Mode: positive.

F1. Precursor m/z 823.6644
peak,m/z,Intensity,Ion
1,640.598,10.5,
2,764.592,21.9,C43H84NNaO6P+ loss of C3H9N
3,823.665,100.0,precursor
Which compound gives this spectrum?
[M+Na]+ of SM 41:1;O2, C46H93N2O6P. (p = 0.95). Eluted at 8.2 min.

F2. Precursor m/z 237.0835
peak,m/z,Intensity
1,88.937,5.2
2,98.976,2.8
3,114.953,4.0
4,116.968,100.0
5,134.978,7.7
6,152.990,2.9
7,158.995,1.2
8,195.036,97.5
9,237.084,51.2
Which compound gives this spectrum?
Reads as calcium adduct ion (CaC8H21O3S+). (p = 0.93). Eluted at 8.3 min.

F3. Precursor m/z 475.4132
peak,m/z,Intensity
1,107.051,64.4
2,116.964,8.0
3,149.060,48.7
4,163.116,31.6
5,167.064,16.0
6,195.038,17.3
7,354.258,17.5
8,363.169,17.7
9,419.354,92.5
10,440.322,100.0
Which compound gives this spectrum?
Tentative composition C31H55O3+. This scan alone may not settle the call. Eluted at 8.3 min.

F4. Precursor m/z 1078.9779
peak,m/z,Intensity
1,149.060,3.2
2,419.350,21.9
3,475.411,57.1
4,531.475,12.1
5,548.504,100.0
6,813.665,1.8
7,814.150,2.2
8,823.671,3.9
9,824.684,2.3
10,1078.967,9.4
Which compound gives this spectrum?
Tentative composition C70H128NO6+. This ion alone may not settle the call. Much of the strong signal is not assigned to this ion. Eluted at 8.3 min.

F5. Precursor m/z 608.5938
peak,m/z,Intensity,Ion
1,224.239,3.3,
2,236.237,25.0,C16H30N+
3,250.251,15.0,
4,254.248,4.3,C16H32NO+
5,264.268,4.0,C18H34N+
6,268.259,1.9,
7,572.579,11.4,C39H74NO+ loss of 2 H2O
8,588.709,2.0,
9,590.588,100.0,C39H76NO2+ loss of H2O
10,608.596,23.1,precursor
What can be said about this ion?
Tentatively the lipid Cer 39:1;O2 (C39H77NO3, [M+H]+). (p = 0.62). Eluted at 8.4 min.

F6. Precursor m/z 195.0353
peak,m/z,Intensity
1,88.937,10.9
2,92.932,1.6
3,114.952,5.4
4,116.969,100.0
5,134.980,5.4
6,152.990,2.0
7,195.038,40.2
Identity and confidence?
Likely inorganic or metal-containing ion. (p = 0.80). Eluted at 8.4 min.

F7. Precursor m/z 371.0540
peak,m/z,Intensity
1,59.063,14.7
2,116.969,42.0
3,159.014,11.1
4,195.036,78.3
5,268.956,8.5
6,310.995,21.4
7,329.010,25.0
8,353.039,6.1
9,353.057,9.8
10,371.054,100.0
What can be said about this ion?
Likely metal adduct ion. (p = 0.78). Eluted at 8.4 min.

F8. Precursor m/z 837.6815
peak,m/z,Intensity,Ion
1,654.615,12.4,
2,778.606,22.7,C44H86NNaO6P+ loss of C3H9N
3,837.680,100.0,precursor
Annotation?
Likely the lipid SM 42:1;O2 (C47H95N2O6P, [M+Na]+). (p = 0.86). Eluted at 8.5 min.

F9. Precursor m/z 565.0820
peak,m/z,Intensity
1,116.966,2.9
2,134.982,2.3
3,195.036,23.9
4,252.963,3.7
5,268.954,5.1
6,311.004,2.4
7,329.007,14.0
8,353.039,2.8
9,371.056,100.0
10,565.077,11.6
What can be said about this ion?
Ranked ion formulas (unconfirmed): C16H27N2O16P2+ (score 0.25, explains 92%). Eluted at 8.7 min.

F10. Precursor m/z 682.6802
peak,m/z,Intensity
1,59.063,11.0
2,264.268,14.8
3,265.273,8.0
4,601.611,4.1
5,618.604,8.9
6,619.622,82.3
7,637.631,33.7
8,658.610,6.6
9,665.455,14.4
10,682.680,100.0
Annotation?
Ranked ion formulas (unconfirmed): C47H88NO+ (score 0.34, explains 41%). Eluted at 8.7 min.

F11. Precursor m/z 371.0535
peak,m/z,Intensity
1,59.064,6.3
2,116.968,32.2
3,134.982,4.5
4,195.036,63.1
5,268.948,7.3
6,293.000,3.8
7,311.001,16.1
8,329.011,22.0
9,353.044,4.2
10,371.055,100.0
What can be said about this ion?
Likely metal adduct ion. (p = 0.78). Eluted at 8.8 min.

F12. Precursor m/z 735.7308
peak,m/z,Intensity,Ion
1,184.075,5.6,
2,250.254,7.1,C17H32N+
3,252.270,2.9,
4,264.271,11.7,C18H34N+
5,282.283,3.7,
6,588.601,4.6,
7,600.614,7.5,
8,618.618,100.0,C41H80NO2+
9,636.624,29.5,
10,735.740,25.1,precursor
Which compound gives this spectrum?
Tentatively the lipid Cer 47:2;O2 (C47H91NO3, [M+NH4]+). (p = 0.69). Eluted at 8.8 min.

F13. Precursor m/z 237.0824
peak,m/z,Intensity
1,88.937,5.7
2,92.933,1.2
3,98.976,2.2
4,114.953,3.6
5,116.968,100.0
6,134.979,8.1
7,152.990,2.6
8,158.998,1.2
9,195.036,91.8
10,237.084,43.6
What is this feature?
Reads as calcium adduct ion (CaC8H21O3S+). (p = 0.93). Eluted at 8.9 min.

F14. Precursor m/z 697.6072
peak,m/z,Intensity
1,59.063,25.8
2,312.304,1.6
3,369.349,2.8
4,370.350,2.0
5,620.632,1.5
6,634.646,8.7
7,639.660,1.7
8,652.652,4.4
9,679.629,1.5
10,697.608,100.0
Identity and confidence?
Tentative composition C41H81N2O6+. This ion alone may not settle the call. Eluted at 8.9 min.

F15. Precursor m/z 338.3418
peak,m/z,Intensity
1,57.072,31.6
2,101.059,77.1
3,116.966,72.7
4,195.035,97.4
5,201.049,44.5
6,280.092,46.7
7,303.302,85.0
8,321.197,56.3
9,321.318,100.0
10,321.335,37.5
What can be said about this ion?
Mass differences fit NH3 to 321.318. Eluted at 8.9 min.

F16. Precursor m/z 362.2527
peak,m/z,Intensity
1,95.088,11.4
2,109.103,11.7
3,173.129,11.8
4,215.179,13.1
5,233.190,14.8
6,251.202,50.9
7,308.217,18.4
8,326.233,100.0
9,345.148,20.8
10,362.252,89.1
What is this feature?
Mass differences fit 2 H2O to 326.233. Ranked ion formulas (unconfirmed): C18H36NO6+ (score 0.24, explains 37%). Eluted at 8.9 min.

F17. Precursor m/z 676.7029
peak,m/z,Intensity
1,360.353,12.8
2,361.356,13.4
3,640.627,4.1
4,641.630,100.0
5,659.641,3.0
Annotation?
Likely inorganic or metal-containing ion. (p = 0.80). Eluted at 9.3 min.

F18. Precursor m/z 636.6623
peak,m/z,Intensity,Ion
1,268.300,18.4,C18H38N+
2,286.306,3.1,
3,337.273,2.1,
4,368.387,7.3,
5,562.601,1.5,
6,601.514,3.3,
7,601.545,2.1,
8,618.656,26.6,C42H84NO+ loss of H2O
9,619.633,3.5,
10,636.665,100.0,precursor
Which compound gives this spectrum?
Ion C42H86NO2+, likely [M+H]+ of C42H85NO2; structure open. This scan alone may not settle the call. (p = 0.93). Eluted at 9.4 min.
Structure candidates for C42H85NO2 [M+H]+, most likely first: 0.47 N-[(2S,3R)-3-hydroxyoctadecan-2-yl]tetracosanamide, CCCCCCCCCCCCCCCCCCCCCCCC(=O)NC(C)C(O)CCCCCCCCCCCCCCC; 0.04 N-(1-hydroxyoctadecan-2-yl)tetracosanamide, CCCCCCCCCCCCCCCCCCCCCCCC(=O)NC(CO)CCCCCCCCCCCCCCCC; 0.49 none of these

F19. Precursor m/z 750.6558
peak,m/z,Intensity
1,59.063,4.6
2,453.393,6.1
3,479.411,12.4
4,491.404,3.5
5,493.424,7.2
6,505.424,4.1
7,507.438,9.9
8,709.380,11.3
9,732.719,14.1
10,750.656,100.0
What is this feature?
Composition C46H88NO6+; not identified further. This scan alone may not settle the call. Eluted at 9.5 min.

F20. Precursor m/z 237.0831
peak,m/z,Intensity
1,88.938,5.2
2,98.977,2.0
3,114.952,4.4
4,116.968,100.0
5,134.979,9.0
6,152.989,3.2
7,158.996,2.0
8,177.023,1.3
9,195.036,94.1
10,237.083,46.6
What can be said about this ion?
Reads as calcium adduct ion (CaC8H21O3S+). (p = 0.93). Eluted at 9.5 min.

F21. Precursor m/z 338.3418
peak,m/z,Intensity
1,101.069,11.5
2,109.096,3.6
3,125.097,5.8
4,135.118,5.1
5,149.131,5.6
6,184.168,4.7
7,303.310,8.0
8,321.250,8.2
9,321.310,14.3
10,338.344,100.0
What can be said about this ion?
Tentative composition C22H44NO+. Eluted at 9.5 min.

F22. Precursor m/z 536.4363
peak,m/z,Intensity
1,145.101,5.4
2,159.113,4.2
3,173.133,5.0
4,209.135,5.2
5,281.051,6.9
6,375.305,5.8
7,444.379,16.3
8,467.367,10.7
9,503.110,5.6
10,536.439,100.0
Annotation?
Fragments with one fitting formula: 173.133 C13H17+. Eluted at 9.5 min.

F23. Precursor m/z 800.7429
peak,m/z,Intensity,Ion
1,184.074,17.5,
2,264.268,25.8,C18H34N+
3,280.263,4.6,C18H34NO+
4,500.472,4.1,C30H62NO4+
5,502.498,11.6,C34H64NO+
6,518.496,8.3,C34H64NO2+
7,520.511,13.1,C34H66NO2+
8,544.518,6.8,
9,782.740,100.0,C52H96NO3+ loss of H2O
10,800.753,26.2,precursor
Annotation?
Ion C52H98NO4+, likely [M+H]+ of C52H97NO4; structure open. (p = 0.88). Eluted at 9.5 min.
Structure candidates for C52H97NO4 [M+H]+, most likely first: 0.18 CCCCCC=CCC=CCCCCCCCC(=O)OCC(NC(=O)CCCCCCCCCCCCCCC)C(O)C=CCCCCCCCCCCCCC (in silico); 0.82 none of these

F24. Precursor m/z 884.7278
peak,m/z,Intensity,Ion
1,571.465,2.3,
2,573.486,100.0,C37H65O4+
3,575.505,6.4,C37H67O4+
4,587.462,2.9,
5,597.482,2.9,
6,599.505,3.6,
7,601.523,4.1,C39H69O4+
8,613.482,3.6,
9,867.703,19.6,
10,884.730,94.3,precursor
Best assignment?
Tentative composition C55H98NO7+. Eluted at 9.5 min.

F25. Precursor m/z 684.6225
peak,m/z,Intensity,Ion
1,367.345,13.0,
2,368.339,10.2,
3,369.352,93.7,C27H45+
4,385.350,8.2,C27H45O+
5,411.349,14.4,
6,429.095,11.6,
7,467.405,10.3,
8,649.589,17.1,
9,649.613,12.6,
10,684.625,100.0,precursor
Identity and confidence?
Likely the lipid CE 18:1;O (C45H78O3, [M+NH4]+). This scan alone may not settle the call. (p = 0.74). Eluted at 9.5 min.

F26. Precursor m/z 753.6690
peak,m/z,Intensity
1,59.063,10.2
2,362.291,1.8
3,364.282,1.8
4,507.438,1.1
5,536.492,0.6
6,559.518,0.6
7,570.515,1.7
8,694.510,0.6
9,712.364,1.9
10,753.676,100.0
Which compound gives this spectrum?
Composition C45H89N2O6+; not identified further. This ion alone may not settle the call. Eluted at 9.6 min.

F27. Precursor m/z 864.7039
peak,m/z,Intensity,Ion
1,543.443,3.6,C35H59O4+
2,545.458,2.7,C35H61O4+
3,551.511,3.0,
4,565.480,13.7,
5,577.518,8.7,C37H69O4+
6,591.498,12.2,C37H67O5+
7,597.492,5.3,C39H65O4+
8,847.682,3.9,C55H91O6+ loss of NH3
9,847.739,2.3,
10,864.709,100.0,precursor
Which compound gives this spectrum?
Composition C55H94NO6+; not identified further. (p = 0.99). Eluted at 9.6 min.

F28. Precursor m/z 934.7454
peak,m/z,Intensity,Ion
1,203.185,1.1,
2,337.275,3.6,C21H37O3+
3,339.286,1.9,
4,613.484,3.6,C39H65O5+
5,615.492,3.4,
6,623.505,40.2,C41H67O4+
7,625.521,13.7,C41H69O4+
8,899.697,1.5,
9,917.714,11.9,
10,934.745,100.0,precursor
What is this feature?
Ion C59H100NO7+, likely [M+NH4]+ of C59H96O7; structure open. Class: Glycerolipids. (p = 0.89). Eluted at 9.6 min.

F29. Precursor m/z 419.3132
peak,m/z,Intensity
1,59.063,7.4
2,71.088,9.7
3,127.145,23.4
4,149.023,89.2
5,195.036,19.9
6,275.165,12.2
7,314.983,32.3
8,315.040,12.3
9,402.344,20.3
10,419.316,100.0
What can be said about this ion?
Ion C26H43O4+, likely [M+H]+ of C26H42O4; structure open. Eluted at 9.6 min.

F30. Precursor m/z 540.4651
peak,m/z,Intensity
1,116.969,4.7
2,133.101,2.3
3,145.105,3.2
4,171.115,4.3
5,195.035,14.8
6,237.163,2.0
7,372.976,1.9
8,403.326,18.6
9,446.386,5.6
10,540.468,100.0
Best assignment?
Fragments with one fitting formula: 133.101 C10H13+. Eluted at 9.7 min.

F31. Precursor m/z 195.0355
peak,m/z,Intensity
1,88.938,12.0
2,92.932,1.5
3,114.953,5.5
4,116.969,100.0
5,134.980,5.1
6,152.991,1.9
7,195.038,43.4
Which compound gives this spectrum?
Likely inorganic or metal-containing ion. (p = 0.80). Eluted at 9.8 min.

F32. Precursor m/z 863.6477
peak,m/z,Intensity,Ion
1,59.062,1.3,
2,575.495,2.7,C39H68K+
3,576.502,9.9,
4,603.532,2.2,C41H72K+
5,604.538,5.3,
6,845.794,1.9,
7,846.707,3.2,
8,847.656,1.3,
9,847.693,1.6,
10,863.651,100.0,precursor
Best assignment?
Tentative composition C53H92KO6+. Eluted at 9.8 min.

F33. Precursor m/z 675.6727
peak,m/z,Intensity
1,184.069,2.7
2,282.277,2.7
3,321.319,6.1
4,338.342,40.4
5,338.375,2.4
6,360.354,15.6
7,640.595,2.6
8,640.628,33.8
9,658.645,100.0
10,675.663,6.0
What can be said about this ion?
Tentative composition C44H87N2O2+. This ion alone may not settle the call. Eluted at 9.9 min.

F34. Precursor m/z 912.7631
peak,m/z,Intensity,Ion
1,597.489,3.4,
2,599.505,5.5,C39H67O4+
3,601.518,90.4,C39H69O4+
4,603.532,23.6,C39H71O4+
5,613.479,4.3,
6,615.497,2.4,
7,625.519,2.2,
8,877.718,2.1,
9,895.736,21.7,C57H99O7+ loss of NH3
10,912.762,100.0,precursor
What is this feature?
Tentative composition C57H102NO7+. Eluted at 9.9 min.

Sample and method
Organism: Homo sapiens
Sample: clinical group: stopped therapy within 6 months due to arthralgia; treatment: aromatase inhibitor therapy; method: positive mode; material: serum; time: 3 months
Project: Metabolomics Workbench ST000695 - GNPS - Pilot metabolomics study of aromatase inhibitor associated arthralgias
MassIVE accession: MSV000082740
